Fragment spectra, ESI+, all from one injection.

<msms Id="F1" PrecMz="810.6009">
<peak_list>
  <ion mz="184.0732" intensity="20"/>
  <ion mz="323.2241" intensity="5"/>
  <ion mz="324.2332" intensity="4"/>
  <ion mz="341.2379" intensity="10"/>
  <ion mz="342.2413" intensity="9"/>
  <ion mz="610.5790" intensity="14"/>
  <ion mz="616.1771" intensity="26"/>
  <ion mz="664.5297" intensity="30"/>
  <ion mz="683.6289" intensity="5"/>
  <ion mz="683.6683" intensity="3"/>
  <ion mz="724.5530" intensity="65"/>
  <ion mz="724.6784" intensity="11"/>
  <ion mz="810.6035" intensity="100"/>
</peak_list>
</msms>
Ion formula probably C46H85NO8P+. Retention 532 s.

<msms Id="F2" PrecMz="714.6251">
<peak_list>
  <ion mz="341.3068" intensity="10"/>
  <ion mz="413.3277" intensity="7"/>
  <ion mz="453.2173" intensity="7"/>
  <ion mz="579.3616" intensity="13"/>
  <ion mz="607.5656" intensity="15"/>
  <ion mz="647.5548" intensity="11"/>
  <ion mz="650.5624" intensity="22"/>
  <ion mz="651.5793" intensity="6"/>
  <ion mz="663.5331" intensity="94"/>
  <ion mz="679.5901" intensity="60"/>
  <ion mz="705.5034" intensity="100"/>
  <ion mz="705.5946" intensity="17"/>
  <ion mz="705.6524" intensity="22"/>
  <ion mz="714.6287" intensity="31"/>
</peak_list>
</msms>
Ion formula probably C42H84NO7+. Much of the strong signal is not assigned to this ion. Retention 530 s.

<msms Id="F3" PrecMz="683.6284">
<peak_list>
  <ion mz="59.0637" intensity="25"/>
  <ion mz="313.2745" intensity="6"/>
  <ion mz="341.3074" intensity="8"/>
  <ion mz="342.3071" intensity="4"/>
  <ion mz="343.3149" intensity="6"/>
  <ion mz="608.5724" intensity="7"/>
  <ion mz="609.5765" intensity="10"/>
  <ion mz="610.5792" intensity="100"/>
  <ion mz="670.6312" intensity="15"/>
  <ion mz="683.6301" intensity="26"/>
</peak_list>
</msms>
Reads as inorganic or metal-containing ion. Retention 532 s.

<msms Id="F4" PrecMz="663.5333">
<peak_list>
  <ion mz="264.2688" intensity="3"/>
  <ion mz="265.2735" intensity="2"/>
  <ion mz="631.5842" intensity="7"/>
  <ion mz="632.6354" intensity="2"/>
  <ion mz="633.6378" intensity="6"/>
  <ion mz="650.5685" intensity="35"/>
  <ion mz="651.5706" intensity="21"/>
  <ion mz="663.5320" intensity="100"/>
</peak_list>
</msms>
The ion is C39H76KO5+. This ion alone may not settle the call. Retention 529 s.

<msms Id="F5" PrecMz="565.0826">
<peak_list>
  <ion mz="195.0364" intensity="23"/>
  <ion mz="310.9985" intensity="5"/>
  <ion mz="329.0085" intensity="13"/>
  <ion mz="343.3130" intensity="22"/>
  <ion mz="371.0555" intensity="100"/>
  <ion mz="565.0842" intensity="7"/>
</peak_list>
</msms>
Ranked ion formulas (unconfirmed): C16H27N2O16P2+ (84% of fragment height). Retention 531 s.

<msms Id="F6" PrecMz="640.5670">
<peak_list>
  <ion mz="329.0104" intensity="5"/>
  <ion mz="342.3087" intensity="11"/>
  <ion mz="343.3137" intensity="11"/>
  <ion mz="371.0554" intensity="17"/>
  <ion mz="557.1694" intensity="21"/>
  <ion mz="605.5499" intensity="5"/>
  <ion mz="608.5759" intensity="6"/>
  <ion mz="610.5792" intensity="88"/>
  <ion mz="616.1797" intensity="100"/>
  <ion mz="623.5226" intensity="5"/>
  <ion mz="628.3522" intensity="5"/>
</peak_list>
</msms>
Ion formula probably C42H74NO3+. This scan alone may not settle the call. Much of the strong signal is not assigned to this ion. Retention 532 s.

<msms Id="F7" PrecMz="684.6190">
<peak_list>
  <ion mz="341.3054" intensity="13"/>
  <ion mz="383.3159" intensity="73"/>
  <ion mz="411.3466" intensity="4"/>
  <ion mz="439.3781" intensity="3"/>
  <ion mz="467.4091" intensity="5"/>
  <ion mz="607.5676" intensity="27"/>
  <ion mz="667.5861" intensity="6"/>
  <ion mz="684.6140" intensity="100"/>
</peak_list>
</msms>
Ion formula probably C41H82NO6+. Retention 550 s.
Peak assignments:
- 341.3054: C21H41O3+
- 383.3159: C23H43O4+
- 411.3466: C25H47O4+
- 439.3781: C27H51O4+
- 467.4091: C29H55O4+
- 607.5676: C39H75O4+
- 667.5861: C41H79O6+
- 684.6140: C41H82NO6+ (precursor)

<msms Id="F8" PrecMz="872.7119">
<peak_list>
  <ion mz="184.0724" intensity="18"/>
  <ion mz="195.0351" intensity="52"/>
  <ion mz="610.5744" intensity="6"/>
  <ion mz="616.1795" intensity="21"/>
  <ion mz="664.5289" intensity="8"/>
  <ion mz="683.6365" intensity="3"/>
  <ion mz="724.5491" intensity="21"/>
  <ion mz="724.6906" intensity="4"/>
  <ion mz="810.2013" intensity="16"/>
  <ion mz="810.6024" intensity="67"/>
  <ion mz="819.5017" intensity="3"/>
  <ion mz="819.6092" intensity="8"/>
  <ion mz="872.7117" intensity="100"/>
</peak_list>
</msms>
Ion formula probably C50H99NO8P+. Retention 533 s.

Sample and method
Sample origin: Mus musculus
Method: QTOF positive mode
Treatment: Mediterranean diet (maternal)
Time: 10.4 months of age
Material: plasma
Title: Metabolomics Workbench ST000779 - GNPS - Lipidomics pilot project for mice exposure to bisphenol A and high fat diets
Repository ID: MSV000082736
